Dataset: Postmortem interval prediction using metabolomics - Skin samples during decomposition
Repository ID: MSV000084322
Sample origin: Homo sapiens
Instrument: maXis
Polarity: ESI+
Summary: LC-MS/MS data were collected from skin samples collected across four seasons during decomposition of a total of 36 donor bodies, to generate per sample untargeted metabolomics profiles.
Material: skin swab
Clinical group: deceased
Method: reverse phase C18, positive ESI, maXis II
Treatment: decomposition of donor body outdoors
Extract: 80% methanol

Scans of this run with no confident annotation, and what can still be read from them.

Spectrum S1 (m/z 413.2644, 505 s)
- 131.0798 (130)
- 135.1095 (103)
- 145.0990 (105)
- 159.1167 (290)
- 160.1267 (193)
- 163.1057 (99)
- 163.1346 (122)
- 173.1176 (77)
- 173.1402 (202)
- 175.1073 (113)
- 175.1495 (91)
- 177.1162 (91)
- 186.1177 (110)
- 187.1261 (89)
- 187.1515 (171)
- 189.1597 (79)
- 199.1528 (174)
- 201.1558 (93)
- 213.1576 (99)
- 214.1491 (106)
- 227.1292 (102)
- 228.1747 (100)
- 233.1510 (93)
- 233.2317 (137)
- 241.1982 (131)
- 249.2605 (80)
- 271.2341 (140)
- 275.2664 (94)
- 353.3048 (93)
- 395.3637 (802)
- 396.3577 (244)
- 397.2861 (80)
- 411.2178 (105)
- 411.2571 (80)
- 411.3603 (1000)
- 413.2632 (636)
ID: Ion formula probably C24H38NaO4+. This scan alone may not settle the call. Some main peaks are unassigned, so the spectrum may be mixed.

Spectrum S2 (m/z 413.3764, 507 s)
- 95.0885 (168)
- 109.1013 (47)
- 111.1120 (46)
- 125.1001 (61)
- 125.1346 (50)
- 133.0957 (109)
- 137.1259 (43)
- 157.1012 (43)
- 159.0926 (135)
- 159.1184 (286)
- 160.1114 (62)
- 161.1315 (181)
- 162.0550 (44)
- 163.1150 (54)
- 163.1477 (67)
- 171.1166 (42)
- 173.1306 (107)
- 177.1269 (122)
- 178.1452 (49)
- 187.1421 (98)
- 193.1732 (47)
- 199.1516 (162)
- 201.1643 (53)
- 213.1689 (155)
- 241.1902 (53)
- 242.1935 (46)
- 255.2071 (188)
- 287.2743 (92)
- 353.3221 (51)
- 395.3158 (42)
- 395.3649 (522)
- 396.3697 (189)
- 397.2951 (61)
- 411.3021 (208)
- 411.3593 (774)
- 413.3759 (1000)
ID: The ion is C29H49O+.

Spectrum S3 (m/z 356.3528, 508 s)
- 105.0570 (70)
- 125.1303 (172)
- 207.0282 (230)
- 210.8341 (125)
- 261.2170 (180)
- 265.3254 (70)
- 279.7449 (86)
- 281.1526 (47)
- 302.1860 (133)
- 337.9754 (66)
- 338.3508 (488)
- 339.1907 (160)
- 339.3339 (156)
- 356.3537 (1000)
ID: Ion formula probably C22H46NO2+. This scan alone may not settle the call.

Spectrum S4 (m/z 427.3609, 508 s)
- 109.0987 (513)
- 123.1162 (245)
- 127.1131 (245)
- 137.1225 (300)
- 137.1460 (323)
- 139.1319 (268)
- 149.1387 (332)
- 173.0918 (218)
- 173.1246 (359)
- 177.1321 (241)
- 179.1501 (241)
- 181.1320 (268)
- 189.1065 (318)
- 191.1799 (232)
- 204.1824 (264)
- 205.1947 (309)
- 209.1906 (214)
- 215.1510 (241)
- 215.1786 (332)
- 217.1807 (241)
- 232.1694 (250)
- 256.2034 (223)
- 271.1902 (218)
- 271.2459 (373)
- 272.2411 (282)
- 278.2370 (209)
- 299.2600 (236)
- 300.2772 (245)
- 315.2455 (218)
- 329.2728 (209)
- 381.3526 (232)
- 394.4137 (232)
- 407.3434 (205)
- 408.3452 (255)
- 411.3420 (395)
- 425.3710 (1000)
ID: Ion formula probably C29H47O2+. This scan alone may not settle the call. Some main peaks are unassigned, so the spectrum may be mixed.

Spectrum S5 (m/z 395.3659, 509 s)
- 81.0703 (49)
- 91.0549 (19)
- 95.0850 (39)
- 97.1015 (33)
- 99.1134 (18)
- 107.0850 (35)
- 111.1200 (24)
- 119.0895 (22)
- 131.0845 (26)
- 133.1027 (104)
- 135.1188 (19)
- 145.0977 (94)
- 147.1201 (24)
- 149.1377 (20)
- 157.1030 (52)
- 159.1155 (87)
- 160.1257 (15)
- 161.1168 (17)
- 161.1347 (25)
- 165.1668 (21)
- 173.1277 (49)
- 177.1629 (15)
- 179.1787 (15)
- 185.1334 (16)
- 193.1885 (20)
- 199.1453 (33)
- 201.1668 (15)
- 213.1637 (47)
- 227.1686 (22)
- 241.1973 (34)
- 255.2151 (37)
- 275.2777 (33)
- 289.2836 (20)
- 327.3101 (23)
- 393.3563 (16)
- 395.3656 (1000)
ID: Ion formula probably C29H47+. This scan alone may not settle the call.

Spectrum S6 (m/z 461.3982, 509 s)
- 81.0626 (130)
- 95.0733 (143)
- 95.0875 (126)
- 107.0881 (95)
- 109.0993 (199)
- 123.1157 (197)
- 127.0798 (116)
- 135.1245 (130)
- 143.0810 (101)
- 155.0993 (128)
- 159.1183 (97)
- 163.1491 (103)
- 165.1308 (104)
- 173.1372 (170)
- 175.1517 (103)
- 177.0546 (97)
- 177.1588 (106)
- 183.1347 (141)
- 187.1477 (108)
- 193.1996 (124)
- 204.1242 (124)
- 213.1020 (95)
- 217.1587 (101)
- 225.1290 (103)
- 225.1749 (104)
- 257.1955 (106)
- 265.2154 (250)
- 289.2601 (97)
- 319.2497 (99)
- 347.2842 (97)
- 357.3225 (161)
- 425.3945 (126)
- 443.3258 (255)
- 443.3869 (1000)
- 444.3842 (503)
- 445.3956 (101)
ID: Ion formula probably C30H53O3+. Some main peaks are unassigned, so the spectrum may be mixed.

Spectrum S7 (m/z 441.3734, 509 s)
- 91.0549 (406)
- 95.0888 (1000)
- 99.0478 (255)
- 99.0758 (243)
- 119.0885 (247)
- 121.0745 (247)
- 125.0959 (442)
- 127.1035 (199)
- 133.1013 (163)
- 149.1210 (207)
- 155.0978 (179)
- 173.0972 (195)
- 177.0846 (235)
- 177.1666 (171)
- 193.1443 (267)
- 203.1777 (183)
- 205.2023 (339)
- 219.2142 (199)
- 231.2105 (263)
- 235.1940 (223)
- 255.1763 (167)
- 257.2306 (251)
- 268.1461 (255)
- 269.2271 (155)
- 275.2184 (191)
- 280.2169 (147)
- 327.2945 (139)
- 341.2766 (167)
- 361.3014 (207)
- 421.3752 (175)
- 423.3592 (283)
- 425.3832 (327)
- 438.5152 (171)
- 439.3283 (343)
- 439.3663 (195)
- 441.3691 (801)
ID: Ion formula probably C30H49O2+. This scan alone may not settle the call. Some main peaks are unassigned, so the spectrum may be mixed.

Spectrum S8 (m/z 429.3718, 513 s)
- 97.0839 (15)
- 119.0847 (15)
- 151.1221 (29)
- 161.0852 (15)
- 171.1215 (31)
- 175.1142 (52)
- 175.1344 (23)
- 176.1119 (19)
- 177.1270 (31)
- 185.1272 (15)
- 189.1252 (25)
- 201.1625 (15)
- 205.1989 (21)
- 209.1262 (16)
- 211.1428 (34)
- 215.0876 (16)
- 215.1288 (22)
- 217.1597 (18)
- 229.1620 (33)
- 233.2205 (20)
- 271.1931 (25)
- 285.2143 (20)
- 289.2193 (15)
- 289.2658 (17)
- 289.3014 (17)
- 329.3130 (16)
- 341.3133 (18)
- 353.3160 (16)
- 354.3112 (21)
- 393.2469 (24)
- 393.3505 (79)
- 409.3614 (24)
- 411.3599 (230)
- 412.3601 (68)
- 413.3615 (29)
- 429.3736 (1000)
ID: Ion formula probably C29H49O2+.

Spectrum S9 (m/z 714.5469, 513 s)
- 95.0858 (72) [C7H11+]
- 121.0981 (69)
- 135.1118 (72)
- 175.0422 (81)
- 217.1998 (71)
- 250.2513 (216) [C17H32N+]
- 251.2587 (120)
- 262.2514 (1000) [C18H32N+]
- 263.1985 (93) [C17H27O2+]
- 263.2464 (278)
- 272.2462 (130)
- 272.2673 (127)
- 280.2211 (76)
- 282.2750 (81)
- 310.2211 (128) [C14H32NO6+]
- 317.1590 (82) [C15H25O7+]
- 346.2618 (71) [C18H36NO5+]
- 504.4750 (111) [C33H62NO2+]
- 516.4222 (149) [C29H58NO6+]
- 516.4860 (216)
- 517.4626 (72) [C34H61O3+]
- 534.4796 (431)
- 535.4697 (372) [C34H63O4+]
- 536.5417 (69) [C35H70NO2+]
- 541.2778 (71)
- 552.4900 (96)
- 587.3579 (69)
- 696.4937 (309)
- 696.5388 (906) [C40H74NO8+ loss of H2O]
- 697.5298 (232) [C40H73O9+ loss of NH3]
- 698.5522 (132)
- 699.5025 (75)
- 711.4814 (106)
- 711.5334 (103)
- 712.5544 (82)
- 713.0058 (105)
ID: A weak lead: HexCer 34:2;O3, C40H75NO9, [M+H]+.

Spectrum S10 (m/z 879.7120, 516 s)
- 97.0709 (39)
- 109.1031 (29)
- 143.1127 (40)
- 156.0922 (30)
- 175.1397 (44)
- 181.1226 (30)
- 199.8484 (31)
- 221.1277 (26)
- 233.1757 (36)
- 260.1818 (45)
- 283.2626 (89) [C18H35O2+]
- 284.2488 (28)
- 309.2351 (32)
- 368.1866 (28)
- 376.0357 (32)
- 405.2688 (26)
- 412.3851 (31)
- 416.3307 (28)
- 429.3592 (30)
- 430.2664 (26)
- 449.3547 (29)
- 451.2493 (85)
- 451.3562 (1000)
- 451.5508 (32)
- 452.3625 (316)
- 453.3607 (55)
- 453.3781 (62)
- 469.3145 (128) [C33H41O2+]
- 469.3663 (329)
- 470.3584 (114)
- 480.2684 (27)
- 492.3812 (37)
- 518.3302 (30)
- 539.3763 (42)
- 682.4268 (27)
- 879.7125 (161) [precursor]
ID: Ion formula probably C58H96NaO4+. This scan alone may not settle the call.
Possible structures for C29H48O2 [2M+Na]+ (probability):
- CCC(CCC(C)C1CCC2C3C(=O)C=C4CC(O)CCC4(C)C3CCC12C)C(C)C 20%
- 6alpha-hydroxystigmast-4-en-3-one, CCC(CCC(C)C1CCC2C3CC(O)C4=CC(=O)CCC4(C)C3CCC12C)C(C)C 13%
- CC(C)CCCC(C)C1CCC2(C)C3=C(CCC12C)C1(C)CCC(O)C(C)C1CC3=O 3%
- not listed 64%

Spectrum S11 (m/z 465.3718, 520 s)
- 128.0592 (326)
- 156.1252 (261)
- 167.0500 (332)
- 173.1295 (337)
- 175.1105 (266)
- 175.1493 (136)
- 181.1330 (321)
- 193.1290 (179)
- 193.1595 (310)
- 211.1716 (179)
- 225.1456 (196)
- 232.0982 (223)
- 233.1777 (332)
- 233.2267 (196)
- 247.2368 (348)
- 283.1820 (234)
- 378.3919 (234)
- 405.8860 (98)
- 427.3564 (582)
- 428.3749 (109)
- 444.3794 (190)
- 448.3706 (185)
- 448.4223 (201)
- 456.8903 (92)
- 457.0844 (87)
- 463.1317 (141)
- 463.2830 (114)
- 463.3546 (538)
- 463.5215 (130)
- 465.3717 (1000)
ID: Ion formula probably C30H50NaO2+. This ion alone may not settle the call.

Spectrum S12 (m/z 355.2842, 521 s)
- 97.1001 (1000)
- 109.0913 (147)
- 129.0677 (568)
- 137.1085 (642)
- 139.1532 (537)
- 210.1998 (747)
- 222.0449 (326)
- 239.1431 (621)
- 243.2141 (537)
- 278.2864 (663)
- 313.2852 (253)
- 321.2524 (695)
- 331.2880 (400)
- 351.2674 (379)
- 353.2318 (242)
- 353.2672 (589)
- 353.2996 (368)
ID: Small ions: 137.1085 C8H13N2+, 97.1001 C7H13+.

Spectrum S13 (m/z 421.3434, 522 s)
- 83.0880 (25)
- 123.0761 (23)
- 147.1174 (32) [C11H15+]
- 161.0962 (28) [C11H13O+]
- 173.1280 (125)
- 174.1238 (25)
- 175.1105 (62) [C12H15O+]
- 175.1445 (37)
- 180.9899 (46)
- 181.0286 (22)
- 184.1306 (27)
- 188.1213 (26)
- 191.1857 (70)
- 192.1734 (26)
- 193.1643 (25)
- 199.1398 (27)
- 204.1493 (23)
- 214.1708 (27)
- 215.1840 (23)
- 217.1580 (630) [C15H21O+]
- 217.1933 (35) [C16H25+]
- 218.1646 (100)
- 219.1538 (27)
- 231.1678 (28)
- 251.1742 (23)
- 257.1763 (31)
- 283.2068 (24)
- 293.0594 (23)
- 294.1271 (27)
- 325.2287 (39)
- 326.2303 (33)
- 349.1259 (27)
- 403.3070 (38)
- 403.3646 (24)
- 419.2869 (26)
- 421.3454 (1000) [precursor]
ID: Ion formula probably C30H45O+. This scan alone may not settle the call.

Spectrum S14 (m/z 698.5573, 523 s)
- 95.0785 (84)
- 101.0733 (89)
- 161.0893 (74)
- 175.1488 (73) [C13H19+]
- 177.1110 (70)
- 211.1672 (70) [C13H23O2+]
- 217.1112 (74)
- 230.1009 (88) [C10H16NO5+]
- 245.2197 (113)
- 245.2400 (77)
- 250.2464 (159)
- 256.2545 (104)
- 257.2680 (84)
- 262.2514 (1000) [C18H32N+]
- 263.2537 (492)
- 280.2616 (80) [C18H34NO+]
- 352.2184 (88)
- 352.3362 (93)
- 364.3074 (88) [C19H42NO5+]
- 400.2758 (74)
- 417.2112 (71)
- 418.3173 (78) [C22H44NO6+]
- 429.2963 (97)
- 500.5009 (88) [C31H66NO3+]
- 501.4712 (93) [C34H61O2+]
- 502.4731 (101)
- 518.4875 (525)
- 519.4048 (108)
- 519.4898 (178)
- 680.4724 (193)
- 680.5468 (449) [C40H74NO7+ loss of H2O]
- 681.5450 (190)
- 682.5464 (96)
- 695.5433 (208)
- 696.3240 (74)
- 696.5544 (73)
ID: Probably HexCer 34:2;O2, C40H75NO8, as [M+H]+.

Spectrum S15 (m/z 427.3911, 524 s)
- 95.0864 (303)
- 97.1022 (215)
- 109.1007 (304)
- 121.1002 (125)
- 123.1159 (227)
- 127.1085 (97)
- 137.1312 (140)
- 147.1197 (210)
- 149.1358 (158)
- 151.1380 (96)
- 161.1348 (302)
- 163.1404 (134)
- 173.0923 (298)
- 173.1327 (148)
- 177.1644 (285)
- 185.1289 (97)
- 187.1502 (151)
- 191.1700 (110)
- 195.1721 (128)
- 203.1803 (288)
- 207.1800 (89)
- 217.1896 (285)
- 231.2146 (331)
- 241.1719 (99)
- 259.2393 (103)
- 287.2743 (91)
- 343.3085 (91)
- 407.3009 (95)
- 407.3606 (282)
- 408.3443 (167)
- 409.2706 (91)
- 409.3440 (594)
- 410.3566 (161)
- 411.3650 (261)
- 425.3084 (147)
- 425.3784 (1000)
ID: The ion is C30H51O+.

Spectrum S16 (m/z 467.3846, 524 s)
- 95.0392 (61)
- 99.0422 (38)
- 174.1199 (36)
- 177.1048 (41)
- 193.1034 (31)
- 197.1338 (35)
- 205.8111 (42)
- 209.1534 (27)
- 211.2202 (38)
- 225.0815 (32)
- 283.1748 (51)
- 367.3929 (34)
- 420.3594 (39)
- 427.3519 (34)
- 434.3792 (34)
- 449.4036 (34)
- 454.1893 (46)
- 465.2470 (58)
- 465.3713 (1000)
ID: The ion is C30H52NaO2+. This ion alone may not settle the call.
